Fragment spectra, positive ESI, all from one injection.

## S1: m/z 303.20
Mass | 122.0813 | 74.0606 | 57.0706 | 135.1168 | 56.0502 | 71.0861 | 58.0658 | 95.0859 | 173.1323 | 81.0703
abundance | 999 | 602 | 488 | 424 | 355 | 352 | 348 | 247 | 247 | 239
By mass alone: 122.0813 C4H12NO3+, 95.0859 C7H11+, 81.0703 C6H9+, 74.0606 C3H8NO+, 71.0861 C5H11+. Formula: undetermined. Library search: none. Observed at 278 s.

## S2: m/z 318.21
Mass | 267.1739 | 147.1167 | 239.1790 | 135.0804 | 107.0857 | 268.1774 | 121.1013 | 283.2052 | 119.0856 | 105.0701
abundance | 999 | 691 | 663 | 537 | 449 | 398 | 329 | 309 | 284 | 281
By mass alone: 107.0857 C8H11+, 105.0701 C8H9+. Formula: undetermined. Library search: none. Observed at 278 s.

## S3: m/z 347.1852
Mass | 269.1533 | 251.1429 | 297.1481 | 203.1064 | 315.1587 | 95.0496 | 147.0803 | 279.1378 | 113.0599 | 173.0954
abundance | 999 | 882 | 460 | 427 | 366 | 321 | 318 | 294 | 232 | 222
By mass alone: 147.0803 C10H11O+, 113.0599 C6H9O2+, 95.0496 C6H7O+. Formula: undetermined. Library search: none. Observed at 278 s.

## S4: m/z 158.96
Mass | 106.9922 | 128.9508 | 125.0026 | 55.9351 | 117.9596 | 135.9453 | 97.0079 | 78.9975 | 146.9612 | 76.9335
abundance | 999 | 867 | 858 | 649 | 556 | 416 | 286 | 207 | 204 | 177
Likely calcium adduct ion: CaC4H2NO2Na+. Estimated probability 0.69. Observed at 281 s.

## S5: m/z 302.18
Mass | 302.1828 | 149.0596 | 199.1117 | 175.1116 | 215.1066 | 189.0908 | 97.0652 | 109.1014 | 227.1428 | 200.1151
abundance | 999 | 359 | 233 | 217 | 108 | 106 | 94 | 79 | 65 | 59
By mass alone: 109.1014 C8H13+, 97.0652 C6H9O+. Formula: undetermined. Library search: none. Observed at 281 s.

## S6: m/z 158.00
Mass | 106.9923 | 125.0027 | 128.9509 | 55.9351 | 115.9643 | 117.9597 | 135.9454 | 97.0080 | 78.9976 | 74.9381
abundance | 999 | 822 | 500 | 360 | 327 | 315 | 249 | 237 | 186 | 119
Reads as inorganic or metal-containing ion. Estimated probability 0.80. Observed at 281 s.

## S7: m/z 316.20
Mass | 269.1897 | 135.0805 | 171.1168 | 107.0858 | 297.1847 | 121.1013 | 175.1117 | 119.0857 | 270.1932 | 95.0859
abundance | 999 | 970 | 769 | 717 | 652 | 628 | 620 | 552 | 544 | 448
Ion C20H27O3+, likely [M+H-H2O]+ of C20H28O4; structure open. The selected precursor is its M+1 isotope peak. Estimated probability 0.72. Observed at 282 s.

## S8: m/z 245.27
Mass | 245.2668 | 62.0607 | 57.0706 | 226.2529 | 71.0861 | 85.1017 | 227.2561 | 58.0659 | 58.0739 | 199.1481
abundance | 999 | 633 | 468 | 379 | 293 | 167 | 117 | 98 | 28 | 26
Formula: undetermined. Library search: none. Observed at 282 s.

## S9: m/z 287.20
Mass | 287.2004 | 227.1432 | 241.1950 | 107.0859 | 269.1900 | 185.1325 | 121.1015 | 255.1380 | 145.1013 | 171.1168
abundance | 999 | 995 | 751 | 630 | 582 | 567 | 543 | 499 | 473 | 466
By mass alone: 171.1168 C13H15+, 145.1013 C11H13+, 107.0859 C8H11+. Formula: undetermined. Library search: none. Observed at 282 s.

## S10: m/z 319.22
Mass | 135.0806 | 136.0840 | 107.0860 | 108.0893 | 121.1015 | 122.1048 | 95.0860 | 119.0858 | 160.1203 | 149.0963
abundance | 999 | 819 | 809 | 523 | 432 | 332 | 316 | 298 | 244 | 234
By mass alone: 119.0858 C9H11+, 107.0860 C8H11+, 95.0860 C7H11+. Formula: undetermined. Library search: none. Observed at 283 s.

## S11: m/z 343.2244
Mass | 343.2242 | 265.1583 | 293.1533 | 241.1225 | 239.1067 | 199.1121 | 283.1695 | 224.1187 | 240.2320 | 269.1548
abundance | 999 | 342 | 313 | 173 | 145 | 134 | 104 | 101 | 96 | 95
Likely calcium adduct ion: CaC14H36N2O3Na+. Estimated probability 0.52. Observed at 285 s.

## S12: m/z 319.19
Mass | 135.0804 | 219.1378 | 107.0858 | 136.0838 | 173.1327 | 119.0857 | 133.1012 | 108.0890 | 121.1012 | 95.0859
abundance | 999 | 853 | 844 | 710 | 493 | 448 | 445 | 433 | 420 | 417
By mass alone: 173.1327 C13H17+, 135.0804 C9H11O+, 133.1012 C10H13+, 119.0857 C9H11+, 107.0858 C8H11+, 95.0859 C7H11+. Formula: undetermined. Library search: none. Observed at 286 s.

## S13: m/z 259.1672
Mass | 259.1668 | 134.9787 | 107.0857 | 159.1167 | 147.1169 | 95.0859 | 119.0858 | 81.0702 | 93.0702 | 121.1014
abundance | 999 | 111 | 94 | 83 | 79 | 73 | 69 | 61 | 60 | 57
By mass alone: 159.1167 C12H15+, 147.1169 C11H15+, 119.0858 C9H11+, 107.0857 C8H11+, 95.0859 C7H11+, 93.0702 C7H9+, 81.0702 C6H9+. Formula: undetermined. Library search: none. Observed at 287 s.

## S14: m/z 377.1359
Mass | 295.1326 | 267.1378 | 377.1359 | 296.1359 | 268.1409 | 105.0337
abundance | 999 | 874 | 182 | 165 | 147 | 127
Formula: undetermined. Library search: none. Observed at 287 s.

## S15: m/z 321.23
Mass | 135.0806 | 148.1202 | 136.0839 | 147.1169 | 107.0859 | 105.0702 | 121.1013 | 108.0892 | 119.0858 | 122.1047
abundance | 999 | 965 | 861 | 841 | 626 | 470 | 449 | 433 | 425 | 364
By mass alone: 147.1169 C11H15+, 119.0858 C9H11+, 107.0859 C8H11+, 105.0702 C8H9+. Formula: undetermined. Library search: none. Observed at 287 s.

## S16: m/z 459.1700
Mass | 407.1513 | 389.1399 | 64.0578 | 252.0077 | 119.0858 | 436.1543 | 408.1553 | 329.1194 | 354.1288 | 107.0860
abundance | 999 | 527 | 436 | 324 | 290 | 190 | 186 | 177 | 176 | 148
By mass alone: 119.0858 C9H11+, 107.0860 C8H11+. Formula: undetermined. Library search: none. Observed at 289 s.

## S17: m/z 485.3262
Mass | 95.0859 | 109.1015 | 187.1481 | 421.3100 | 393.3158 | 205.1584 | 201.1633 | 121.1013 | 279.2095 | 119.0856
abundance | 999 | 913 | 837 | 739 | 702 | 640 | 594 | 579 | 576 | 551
By mass alone: 119.0856 C9H11+, 109.1015 C8H13+, 95.0859 C7H11+. Formula: undetermined. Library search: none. Observed at 289 s.

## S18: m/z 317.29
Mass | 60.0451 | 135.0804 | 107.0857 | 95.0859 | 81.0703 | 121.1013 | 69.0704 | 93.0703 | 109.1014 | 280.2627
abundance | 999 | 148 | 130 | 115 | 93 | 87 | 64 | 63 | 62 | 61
By mass alone: 109.1014 C8H13+, 107.0857 C8H11+, 95.0859 C7H11+, 93.0703 C7H9+, 81.0703 C6H9+, 69.0704 C5H9+. Formula: undetermined. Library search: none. Observed at 290 s.

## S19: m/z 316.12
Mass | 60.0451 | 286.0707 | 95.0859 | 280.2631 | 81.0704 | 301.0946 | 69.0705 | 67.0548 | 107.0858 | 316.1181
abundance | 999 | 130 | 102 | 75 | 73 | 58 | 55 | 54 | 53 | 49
By mass alone: 107.0858 C8H11+, 95.0859 C7H11+, 81.0704 C6H9+, 69.0705 C5H9+, 67.0548 C5H7+. Formula: undetermined. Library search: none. Observed at 291 s.

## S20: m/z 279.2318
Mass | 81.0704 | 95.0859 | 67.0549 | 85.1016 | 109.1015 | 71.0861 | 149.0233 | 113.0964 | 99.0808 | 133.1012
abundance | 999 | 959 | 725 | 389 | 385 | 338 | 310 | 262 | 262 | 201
By mass alone: 133.1012 C10H13+, 113.0964 C7H13O+, 109.1015 C8H13+, 99.0808 C6H11O+, 95.0859 C7H11+, 85.1016 C6H13+, 81.0704 C6H9+, 71.0861 C5H11+. Formula: undetermined. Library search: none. Observed at 291 s.

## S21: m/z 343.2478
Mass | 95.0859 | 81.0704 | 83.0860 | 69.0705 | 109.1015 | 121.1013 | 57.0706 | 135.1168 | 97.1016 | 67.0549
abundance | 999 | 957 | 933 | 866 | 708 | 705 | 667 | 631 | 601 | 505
By mass alone: 135.1168 C10H15+, 109.1015 C8H13+, 97.1016 C7H13+, 95.0859 C7H11+, 83.0860 C6H11+, 81.0704 C6H9+, 69.0705 C5H9+. Formula: undetermined. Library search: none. Observed at 292 s.

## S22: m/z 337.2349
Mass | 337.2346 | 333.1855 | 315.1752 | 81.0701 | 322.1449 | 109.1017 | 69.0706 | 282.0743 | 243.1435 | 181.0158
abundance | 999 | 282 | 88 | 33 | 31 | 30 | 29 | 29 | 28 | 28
By mass alone: 109.1017 C8H13+, 81.0701 C6H9+. Formula: undetermined. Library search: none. Observed at 292 s.

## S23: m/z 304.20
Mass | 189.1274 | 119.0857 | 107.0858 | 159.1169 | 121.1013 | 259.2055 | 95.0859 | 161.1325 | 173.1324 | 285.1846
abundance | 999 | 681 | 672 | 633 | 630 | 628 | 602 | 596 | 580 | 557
Ion formula probably C19H27O3+. The selected precursor is its M+1 isotope peak. Estimated probability 0.77. Observed at 292 s.

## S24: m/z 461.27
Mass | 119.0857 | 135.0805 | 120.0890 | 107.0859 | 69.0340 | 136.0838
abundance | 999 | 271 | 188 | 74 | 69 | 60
By mass alone: 135.0805 C9H11O+, 119.0857 C9H11+, 107.0859 C8H11+, 69.0340 C4H5O+. Formula: undetermined. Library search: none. Observed at 292 s.

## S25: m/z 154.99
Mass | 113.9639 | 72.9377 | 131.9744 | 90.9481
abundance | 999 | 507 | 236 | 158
Reads as inorganic or metal-containing ion. Estimated probability 0.80. Observed at 293 s.

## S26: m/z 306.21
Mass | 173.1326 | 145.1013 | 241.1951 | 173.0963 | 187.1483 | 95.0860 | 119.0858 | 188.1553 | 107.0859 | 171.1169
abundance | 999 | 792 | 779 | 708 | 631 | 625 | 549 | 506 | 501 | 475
By mass alone: 95.0860 C7H11+. Formula: undetermined. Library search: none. Observed at 294 s.

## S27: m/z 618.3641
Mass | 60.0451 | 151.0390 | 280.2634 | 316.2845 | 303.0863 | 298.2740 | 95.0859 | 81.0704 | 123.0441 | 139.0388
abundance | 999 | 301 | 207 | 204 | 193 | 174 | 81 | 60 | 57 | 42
By mass alone: 123.0441 C7H7O2+, 95.0859 C7H11+, 81.0704 C6H9+. Formula: undetermined. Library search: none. Observed at 294 s.

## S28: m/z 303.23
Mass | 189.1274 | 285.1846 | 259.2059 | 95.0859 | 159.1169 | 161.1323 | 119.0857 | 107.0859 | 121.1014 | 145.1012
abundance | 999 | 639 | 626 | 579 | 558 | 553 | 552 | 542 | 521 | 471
By mass alone: 161.1323 C12H17+, 159.1169 C12H15+, 145.1012 C11H13+, 119.0857 C9H11+, 107.0859 C8H11+, 95.0859 C7H11+. Formula: undetermined. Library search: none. Observed at 294 s.

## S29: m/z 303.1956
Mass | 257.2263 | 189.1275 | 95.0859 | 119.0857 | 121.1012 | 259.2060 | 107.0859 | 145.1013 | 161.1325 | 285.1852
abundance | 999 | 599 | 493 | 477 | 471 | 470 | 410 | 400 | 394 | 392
By mass alone: 161.1325 C12H17+, 145.1013 C11H13+, 119.0857 C9H11+, 107.0859 C8H11+, 95.0859 C7H11+. Formula: undetermined. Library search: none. Observed at 294 s.

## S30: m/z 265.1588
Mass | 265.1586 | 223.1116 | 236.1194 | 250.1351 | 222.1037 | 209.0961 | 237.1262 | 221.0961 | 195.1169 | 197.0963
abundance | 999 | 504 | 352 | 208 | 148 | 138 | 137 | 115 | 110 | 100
Formula: undetermined. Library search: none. Observed at 294 s.

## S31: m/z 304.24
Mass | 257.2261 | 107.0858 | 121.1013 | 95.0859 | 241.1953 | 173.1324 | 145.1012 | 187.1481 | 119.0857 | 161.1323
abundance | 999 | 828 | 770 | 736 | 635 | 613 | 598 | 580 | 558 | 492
By mass alone: 173.1324 C13H17+, 161.1323 C12H17+, 145.1012 C11H13+, 119.0857 C9H11+, 107.0858 C8H11+, 95.0859 C7H11+. Formula: undetermined. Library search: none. Observed at 295 s.

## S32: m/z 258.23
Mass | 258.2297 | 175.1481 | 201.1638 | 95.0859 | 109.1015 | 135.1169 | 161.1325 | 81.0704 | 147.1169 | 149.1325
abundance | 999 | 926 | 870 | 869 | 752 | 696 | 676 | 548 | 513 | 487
Formula: undetermined. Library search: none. Observed at 295 s.

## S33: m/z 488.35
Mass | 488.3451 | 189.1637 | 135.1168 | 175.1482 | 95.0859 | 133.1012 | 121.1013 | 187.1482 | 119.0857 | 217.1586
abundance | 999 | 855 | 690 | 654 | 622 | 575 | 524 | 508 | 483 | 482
By mass alone: 135.1168 C10H15+, 133.1012 C10H13+, 119.0857 C9H11+, 95.0859 C7H11+. Formula: undetermined. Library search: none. Observed at 295 s.

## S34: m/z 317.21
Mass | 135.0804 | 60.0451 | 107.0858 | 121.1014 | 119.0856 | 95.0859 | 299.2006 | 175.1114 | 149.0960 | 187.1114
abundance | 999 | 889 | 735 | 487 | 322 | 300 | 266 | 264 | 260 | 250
By mass alone: 149.0960 C10H13O+, 135.0804 C9H11O+, 119.0856 C9H11+, 107.0858 C8H11+, 95.0859 C7H11+. Formula: undetermined. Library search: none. Observed at 297 s.

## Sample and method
Organism: Euphorbiaceae
Mass spectrometer: Q-Exactive Plus
Preparation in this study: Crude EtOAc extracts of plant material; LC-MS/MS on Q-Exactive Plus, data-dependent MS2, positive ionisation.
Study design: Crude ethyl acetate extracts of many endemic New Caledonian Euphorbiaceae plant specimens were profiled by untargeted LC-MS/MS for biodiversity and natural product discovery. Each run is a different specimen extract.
Method: Q-Exactive Plus, ddMS2, positive mode
Setting: New Caledonia
Extract: ethyl acetate
Material: plant crude extract
Study: New Caledonian Euphorbiaceae part2
